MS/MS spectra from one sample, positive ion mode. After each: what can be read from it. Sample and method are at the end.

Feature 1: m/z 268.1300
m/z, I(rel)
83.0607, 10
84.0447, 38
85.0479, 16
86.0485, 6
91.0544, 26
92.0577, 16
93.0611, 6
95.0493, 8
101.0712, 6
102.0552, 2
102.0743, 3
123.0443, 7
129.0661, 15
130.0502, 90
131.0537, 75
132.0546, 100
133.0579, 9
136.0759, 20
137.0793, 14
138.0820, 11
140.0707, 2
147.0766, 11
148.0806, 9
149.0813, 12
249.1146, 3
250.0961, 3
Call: By mass alone: 147.0766 C5H11N2O3+, 130.0502 C5H8NO3+, 129.0661 C5H9N2O2+, 123.0443 C7H7O2+, 101.0712 C4H9N2O+, 95.0493 C6H7O+, 91.0544 C7H7+, 84.0447 C4H6NO+, 83.0607 C4H7N2+. Possible markers: 91.0544 (benzyl or tropylium), 84.0447 (glutamate or glutamine fragment). Retention time: 1.5 min.

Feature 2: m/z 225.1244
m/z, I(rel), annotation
81.0338, 4, 
84.0448, 5, C4H6NO+
86.0967, 4, C5H12N+
91.0544, 8, C7H7+
95.0492, 4, C6H7O+
105.0337, 15, C7H5O+
106.0501, 8, C3H8NO3+
107.0492, 5, C7H7O+
126.0553, 5, C6H8NO2+ (loss of C5H9NO)
136.0760, 9, C8H10NO+ (loss of C3H7NO2)
151.0393, 100, C8H7O3+ (loss of C3H10N2)
161.0966, 4, 
162.0916, 5, C10H12NO+ (loss of CH5NO2)
164.1073, 13, C10H14NO+ (loss of CH3NO2)
165.0549, 4, C9H9O3+ (loss of C2H8N2)
178.0863, 6, C10H12NO2+ (loss of CH5NO)
178.1227, 5, 
179.0691, 6, 
179.1182, 4, 
180.1001, 4, 
190.1228, 8, 
206.0814, 5, 
206.1174, 19, 
207.0773, 4, 
207.1148, 6, 
208.0970, 5, C11H14NO3+ (loss of NH3)
208.1334, 9, 
225.1274, 15, 
Call: Likely formula C11H16N2O3 ([M+H]+, ion C11H17N2O3+). This scan alone may not settle the call. Retention time: 1.4 min.

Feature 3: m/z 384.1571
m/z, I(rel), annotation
118.0652, 2, 
144.0811, 3, 
146.0603, 22, C9H8NO+
159.0920, 4, 
162.0551, 4, 
188.0709, 100, C11H10NO2+
189.0742, 6, 
205.0976, 21, C11H13N2O2+
207.0641, 3, 
208.0963, 8, C11H14NO3+
Call: Ion formula probably C20H22N3O5+. Likely class: Carboxylic acids and derivatives. Retention time: 1.4 min.

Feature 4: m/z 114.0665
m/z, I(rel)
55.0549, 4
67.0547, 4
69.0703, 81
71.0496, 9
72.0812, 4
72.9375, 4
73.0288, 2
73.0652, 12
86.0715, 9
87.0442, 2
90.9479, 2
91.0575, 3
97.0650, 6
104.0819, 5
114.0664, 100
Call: Ion formula probably C4H8N3O+. This spectrum alone may not be enough to confirm it. Retention time: 1.4 min.

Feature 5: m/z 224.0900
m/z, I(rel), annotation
60.0450, 37, C2H6NO+
88.0396, 29, C3H6NO2+
91.0545, 68, C7H7+
106.0501, 100, C3H8NO3+
160.0762, 3, 
160.1123, 3, 
178.0865, 4, 
206.0817, 7, 
206.1177, 6, 
207.1142, 2, 
224.0934, 5, 
Call: Ion formula probably C9H15NNaO4+. Another ion of the same compound would help confirm this. Retention time: 1.5 min.

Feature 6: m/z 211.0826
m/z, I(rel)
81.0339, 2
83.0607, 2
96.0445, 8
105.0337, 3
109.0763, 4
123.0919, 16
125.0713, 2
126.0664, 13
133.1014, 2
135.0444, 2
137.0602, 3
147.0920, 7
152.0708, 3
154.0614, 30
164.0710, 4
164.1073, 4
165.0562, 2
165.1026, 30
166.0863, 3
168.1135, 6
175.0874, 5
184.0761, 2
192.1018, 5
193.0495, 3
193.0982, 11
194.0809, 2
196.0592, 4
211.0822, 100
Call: Ion formula C8H11N4O3+; adduct and structure open. Retention time: 1.4 min.

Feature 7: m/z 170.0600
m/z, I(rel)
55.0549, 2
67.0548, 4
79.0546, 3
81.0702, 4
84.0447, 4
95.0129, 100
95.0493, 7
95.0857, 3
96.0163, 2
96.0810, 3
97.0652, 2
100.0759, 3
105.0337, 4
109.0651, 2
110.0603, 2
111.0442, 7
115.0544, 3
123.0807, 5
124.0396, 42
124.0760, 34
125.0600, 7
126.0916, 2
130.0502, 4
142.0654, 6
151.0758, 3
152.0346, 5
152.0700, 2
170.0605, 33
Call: Ion formula probably C11H8NO+. Much of the strong signal is not assigned to this ion. Retention time: 1.5 min.

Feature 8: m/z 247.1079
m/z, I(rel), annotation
60.0813, 14, C3H10N+
83.0607, 8, C4H7N2+
84.0447, 79, C4H6NO+
85.0287, 2, 
91.0544, 48, C7H7+ benzyl/tropylium
101.0711, 8, C4H9N2O+
102.0552, 11, C4H8NO2+
129.0660, 15, C5H9N2O2+
130.0501, 66, C5H8NO3+ (*C(CCC(N)=O)C(=O)O)
136.0760, 100, C8H10NO+ (*NC(=O)Cc1ccccc1)
137.0795, 3, 
144.0809, 2, 
146.0603, 13, C9H8NO+
188.0709, 29, C11H10NO2+ (loss of C2H5NO)
Call: [M+H-H2O]+ of C13H16N2O4, probably Phenylacetylglutamine, NC(=O)CCC(NC(=O)Cc1ccccc1)C(=O)O. Retention time: 1.5 min.
Ranked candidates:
- Phenylacetylglutamine, NC(=O)CCC(NC(=O)Cc1ccccc1)C(=O)O as [M+H-H2O]+, p=89%
- Antineoplaston A10, O=C1CCC(NC(=O)Cc2ccccc2)C(=O)N1 as [M+H]+, p=7%
- none of these, p=4%

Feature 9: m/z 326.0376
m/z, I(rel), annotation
60.0813, 5, 
73.0289, 3, 
85.0287, 13, C4H5O2+
95.0130, 3, 
113.0236, 3, 
131.0339, 3, 
141.0185, 11, 
150.0554, 95, C8H8NO2+
199.0273, 3, 
222.0220, 4, 
232.0291, 16, C9H6N5OS+ (loss of C2H6O2S)
233.0370, 50, C9H7N5OS+•
234.0441, 6, C9H8N5OS+ (loss of C2H4O2S)
246.0448, 21, C10H8N5OS+ (loss of CH4O2S)
260.0240, 24, C10H6N5O2S+ (loss of CH6OS)
261.0318, 42, C10H7N5O2S+•
262.0366, 4, 
262.9882, 3, 
264.0019, 3, 
265.0090, 4, 
279.0246, 9, 
279.9958, 10, C9H6N5O2S2+ (loss of C2H6O)
280.0317, 7, C10H10N5OS2+ (loss of CH2O2)
280.9984, 4, 
295.0193, 13, C10H9N5O2S2+•
308.0271, 74, C11H10N5O2S2+ (loss of H2O)
309.0302, 4, 
326.0381, 100, C11H12N5O3S2+ precursor
Call: [M+H]+ of C11H11N5O3S2, probably Urothion, CSc1c(C(O)CO)sc2nc3nc(N)[nH]c(=O)c3nc12. Retention time: 1.5 min.
Ranked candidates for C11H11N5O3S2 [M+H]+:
- Urothion, CSc1c(C(O)CO)sc2nc3nc(N)[nH]c(=O)c3nc12, p=76%
- none of these, p=24%

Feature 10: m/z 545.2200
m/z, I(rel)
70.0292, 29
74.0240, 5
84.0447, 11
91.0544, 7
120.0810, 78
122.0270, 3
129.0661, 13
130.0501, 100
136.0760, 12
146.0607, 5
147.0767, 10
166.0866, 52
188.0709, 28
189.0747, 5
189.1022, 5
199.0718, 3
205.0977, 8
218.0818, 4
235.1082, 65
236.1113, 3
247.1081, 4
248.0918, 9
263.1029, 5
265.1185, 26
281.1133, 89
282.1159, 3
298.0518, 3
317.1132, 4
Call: By mass alone: 147.0767 C5H11N2O3+, 136.0760 C8H10NO+, 130.0501 C5H8NO3+, 129.0661 C5H9N2O2+, 120.0810 C8H10N+, 91.0544 C7H7+, 84.0447 C4H6NO+, 74.0240 C2H4NO2+, 70.0292 C3H4NO+. Possible markers: 120.0810 (phenylalanine immonium). Retention time: 1.5 min.

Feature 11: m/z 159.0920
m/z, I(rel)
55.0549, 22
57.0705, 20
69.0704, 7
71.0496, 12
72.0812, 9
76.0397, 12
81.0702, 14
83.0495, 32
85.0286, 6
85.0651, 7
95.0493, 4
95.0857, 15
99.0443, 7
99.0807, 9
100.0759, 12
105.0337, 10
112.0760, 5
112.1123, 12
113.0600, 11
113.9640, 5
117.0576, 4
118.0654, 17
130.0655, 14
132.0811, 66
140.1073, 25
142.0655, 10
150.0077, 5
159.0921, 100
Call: Likely formula C10H10N2 ([M+H]+, ion C10H11N2+). Retention time: 1.5 min.

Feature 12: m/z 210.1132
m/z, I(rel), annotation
81.0338, 17, C5H5O+
96.0446, 28, C5H6NO+
98.0603, 5, C5H8NO+
105.0338, 10, C7H5O+
109.0764, 8, 
114.0551, 7, C5H8NO2+ (loss of C6H8O)
121.0286, 6, C7H5O2+ (loss of C4H11NO)
123.0920, 11, 
124.0759, 9, C7H10NO+ (loss of C4H6O2)
125.0709, 6, 
135.0443, 22, C8H7O2+ (loss of C3H9NO)
142.0502, 6, C6H8NO3+ (loss of C5H8)
147.0915, 10, 
149.0595, 7, C9H9O2+ (loss of C2H7NO)
149.0966, 6, C10H13O+ (loss of CH3NO2)
154.0613, 9, 
163.0589, 16, 
163.0869, 49, 
164.0705, 18, C9H10NO2+ (loss of C2H6O)
164.0901, 10, 
164.1069, 20, C10H14NO+ (loss of CH2O2)
165.1026, 23, 
191.0825, 20, 
192.0665, 9, 
192.1018, 30, C11H14NO2+ (loss of H2O)
193.0497, 8, 
193.0982, 15, 
210.1124, 100, C11H16NO3+ precursor
Call: Likely formula C11H15NO3 ([M+H]+, ion C11H16NO3+). Retention time: 1.5 min.

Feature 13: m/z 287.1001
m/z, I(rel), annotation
81.0702, 2, C6H9+
83.0607, 1, C4H7N2+
84.0447, 4, C4H6NO+
85.0286, 1, 
95.0857, 4, C7H11+
99.0807, 9, C6H11O+
101.0712, 3, C4H9N2O+
102.0551, 1, C4H8NO2+
123.0531, 15, C4H8N2NaO+
123.0806, 4, C8H11O+
129.0661, 5, C5H9N2O2+
130.0501, 11, C5H8NO3+
140.1071, 1, C8H14NO+
141.0912, 3, C8H13O2+
147.0766, 5, C5H11N2O3+
151.0481, 6, C5H8N2NaO2+
152.0322, 8, C5H7NNaO3+
158.1181, 3, 
159.0422, 2, C8H8NaO2+
169.0587, 6, C5H10N2NaO3+
199.1442, 1, 
241.0955, 1, C12H14N2NaO2+ (loss of CH2O2)
242.0791, 3, C12H13NNaO3+ (loss of CH3NO)
269.0899, 1, 
269.1505, 1, 
270.0740, 20, C13H13NNaO4+ (loss of NH3)
271.0763, 1, 
287.1004, 100, C13H16N2NaO4+ precursor
Call: Tentatively Phenylacetylglutamine, NC(=O)CCC(NC(=O)Cc1ccccc1)C(=O)O (C13H16N2O4, [M+Na]+). Likely class: Carboxylic acids and derivatives. Retention time: 1.5 min.
Ranked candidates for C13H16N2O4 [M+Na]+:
- Phenylacetylglutamine, NC(=O)CCC(NC(=O)Cc1ccccc1)C(=O)O, p=65%
- none of these, p=35%

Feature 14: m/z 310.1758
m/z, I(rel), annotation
83.0607, 3, 
84.0447, 12, C4H6NO+
91.0544, 7, C7H7+
101.0712, 3, 
129.0661, 15, C5H9N2O2+
130.0502, 100, C5H8NO3+
131.0537, 3, 
134.0603, 6, C8H8NO+
136.0760, 14, C8H10NO+
147.0767, 12, C5H11N2O3+
162.0223, 2, 
180.0117, 8, 
206.0278, 2, 
210.0443, 3, 
236.0239, 2, 
247.1079, 4, C13H15N2O3+ (loss of C2H9NO)
248.0919, 7, 
254.0339, 4, 
265.1185, 17, C13H17N2O4+ (loss of C2H7N)
Call: Ion formula probably C15H24N3O4+. Retention time: 1.4 min.

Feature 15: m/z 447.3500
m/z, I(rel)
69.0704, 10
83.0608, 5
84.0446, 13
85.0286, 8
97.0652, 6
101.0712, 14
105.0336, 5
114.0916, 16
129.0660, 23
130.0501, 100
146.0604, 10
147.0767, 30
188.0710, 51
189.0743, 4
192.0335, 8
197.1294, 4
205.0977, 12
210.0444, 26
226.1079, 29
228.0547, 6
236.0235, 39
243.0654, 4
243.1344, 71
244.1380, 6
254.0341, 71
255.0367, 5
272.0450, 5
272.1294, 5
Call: By mass alone: 147.0767 C5H11N2O3+, 130.0501 C5H8NO3+, 129.0660 C5H9N2O2+, 114.0916 C6H12NO+, 101.0712 C4H9N2O+, 97.0652 C6H9O+, 85.0286 C4H5O2+, 84.0446 C4H6NO+, 83.0608 C4H7N2+, 69.0704 C5H9+. Retention time: 1.5 min.

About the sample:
Species: Homo sapiens
Instrument: Q Exactive
Preparation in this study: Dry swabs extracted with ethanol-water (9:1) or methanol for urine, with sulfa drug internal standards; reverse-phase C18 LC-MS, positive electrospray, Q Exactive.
Extract: methanol
Clinical group: healthy
Material: urine
Method: C18 positive ESI, Q Exactive
Project: Amerindians UrbanizationGradient
Repository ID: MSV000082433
